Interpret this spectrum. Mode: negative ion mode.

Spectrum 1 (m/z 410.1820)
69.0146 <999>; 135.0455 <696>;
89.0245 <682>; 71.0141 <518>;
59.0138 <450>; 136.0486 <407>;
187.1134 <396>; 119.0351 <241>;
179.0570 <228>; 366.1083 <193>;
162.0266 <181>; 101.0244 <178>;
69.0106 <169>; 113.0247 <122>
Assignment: Ion formula probably C20H28NO8-. Estimated probability 0.61. Collision energy 27.5.
Peak formulas, by exact mass: m/z 187.1134 C13H15O-; m/z 179.0570 C6H11O6-; m/z 135.0455 C8H7O2-; m/z 119.0351 C4H7O4-; m/z 113.0247 C5H5O3-; m/z 101.0244 C4H5O3-; m/z 89.0245 C3H5O3-; m/z 71.0141 C3H3O2-; m/z 59.0138 C2H3O2-

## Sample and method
Species named by the depositors: Persicaria chinensis
MS platform: Q Exactive
Data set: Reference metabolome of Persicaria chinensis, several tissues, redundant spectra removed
